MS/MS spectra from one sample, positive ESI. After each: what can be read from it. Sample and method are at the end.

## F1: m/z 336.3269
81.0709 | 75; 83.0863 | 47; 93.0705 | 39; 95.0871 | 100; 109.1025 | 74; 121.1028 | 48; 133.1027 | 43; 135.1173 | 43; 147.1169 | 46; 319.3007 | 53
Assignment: Composition C22H42NO+; not identified further. Confidence 0.99. It comes off at 7.4 min.
Peaks:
  319.3007 C22H39O+
  147.1169 C11H15+
  135.1173 C10H15+
  133.1027 C10H13+
  109.1025 C8H13+
  93.0705 C7H9+
  83.0863 C6H11+
  81.0709 C6H9+

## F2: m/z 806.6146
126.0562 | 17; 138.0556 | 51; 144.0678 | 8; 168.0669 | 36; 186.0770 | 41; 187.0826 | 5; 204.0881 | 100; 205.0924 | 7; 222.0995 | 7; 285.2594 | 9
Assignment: Small ions: 168.0669 C8H10NO3+, 126.0562 C6H8NO2+. It comes off at 7.5 min.

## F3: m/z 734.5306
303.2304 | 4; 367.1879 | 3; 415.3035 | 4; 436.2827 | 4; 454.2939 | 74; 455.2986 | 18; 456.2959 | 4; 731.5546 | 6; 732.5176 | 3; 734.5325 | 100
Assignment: Tentatively CCCCCC=CCC=CCCCCCCCC(=O)OC1CCC2(C)C(CCC3C2CC(O)C2(C)C(C(C)CCC(=O)NCC(=O)O)CCC32)C1 or a related isomer (C44H73NO6, [M+Na]+). Likely class: Steroids and steroid derivatives. Confidence 0.68. It comes off at 8.5 min.
Structure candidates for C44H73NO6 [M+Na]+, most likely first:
  68% CCCCCC=CCC=CCCCCCCCC(=O)OC1CCC2(C)C(CCC3C2CC(O)C2(C)C(C(C)CCC(=O)NCC(=O)O)CCC32)C1
  4% CCCCCC=CCC=CCCCCCCCC(=O)OC1CC2C(CCC3CC(O)CCC32C)C2CCC(C(C)CCC(=O)NCC(=O)O)C12C (in silico)
  28% none of these
Peaks:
  734.5325 C44H73NNaO6+ (precursor)
  454.2939 C26H41NNaO4+
  436.2827 C26H39NNaO3+
  415.3035 C21H44NaO6+
  367.1879 C21H28NaO4+
  303.2304 C18H32NaO2+

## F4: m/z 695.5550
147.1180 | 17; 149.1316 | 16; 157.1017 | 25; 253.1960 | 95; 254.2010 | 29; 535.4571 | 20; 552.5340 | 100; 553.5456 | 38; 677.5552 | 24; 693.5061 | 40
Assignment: Small ions: 157.1017 C12H13+, 147.1180 C11H15+. It comes off at 8.5 min.

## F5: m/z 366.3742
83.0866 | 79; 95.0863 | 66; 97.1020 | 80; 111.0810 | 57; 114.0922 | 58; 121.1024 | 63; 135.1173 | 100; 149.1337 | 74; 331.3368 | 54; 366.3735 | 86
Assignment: A weak lead: FA 24:1 amide, C24H47NO, [M+H]+. Confidence 0.54. It comes off at 8.5 min.
Peaks:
  366.3735 C24H48NO+ (precursor)
  331.3368 C24H43+
  149.1337 C11H17+
  135.1173 C10H15+
  121.1024 C9H13+
  114.0922 C6H12NO+
  111.0810 C7H11O+
  97.1020 C7H13+
  95.0863 C7H11+
  83.0866 C6H11+

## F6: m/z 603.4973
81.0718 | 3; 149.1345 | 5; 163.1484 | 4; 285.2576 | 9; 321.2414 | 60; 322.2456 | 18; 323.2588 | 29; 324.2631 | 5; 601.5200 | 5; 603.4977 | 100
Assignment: Ion formula probably C36H68NaO5+. Confidence 0.80. It comes off at 9.3 min.
Structure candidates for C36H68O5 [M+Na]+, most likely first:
  17% [(Z,12R)-12-hydroxyoctadec-9-enoyl] 12-hydroxyoctadecanoate, CCCCCCC(O)CC=CCCCCCCCC(=O)OC(=O)CCCCCCCCCCC(O)CCCCCC
  9% 12-(12-hydroxyoctadecanoyloxy)octadec-9-enoic acid, CCCCCCC(O)CCCCCCCCCCC(=O)OC(CC=CCCCCCCCC(=O)O)CCCCCC
  74% none of these
Peaks:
  603.4977 C36H68NaO5+ (precursor)
  321.2414 C18H34NaO3+
  163.1484 C12H19+

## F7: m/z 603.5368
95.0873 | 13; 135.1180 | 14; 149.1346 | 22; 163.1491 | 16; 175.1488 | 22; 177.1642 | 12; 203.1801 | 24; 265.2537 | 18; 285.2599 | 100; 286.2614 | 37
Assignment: Small ions: 163.1491 C12H19+, 135.1180 C10H15+. It comes off at 9.4 min.

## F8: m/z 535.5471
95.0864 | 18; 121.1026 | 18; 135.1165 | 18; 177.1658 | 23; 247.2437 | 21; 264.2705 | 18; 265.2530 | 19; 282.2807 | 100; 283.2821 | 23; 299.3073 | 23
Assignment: Small ions: 121.1026 C9H13+, 95.0864 C7H11+. It comes off at 9.5 min.

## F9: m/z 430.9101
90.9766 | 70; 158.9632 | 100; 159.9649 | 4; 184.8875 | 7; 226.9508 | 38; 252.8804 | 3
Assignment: Likely inorganic or metal-containing ion. Confidence 0.80. It comes off at 10.0 min.
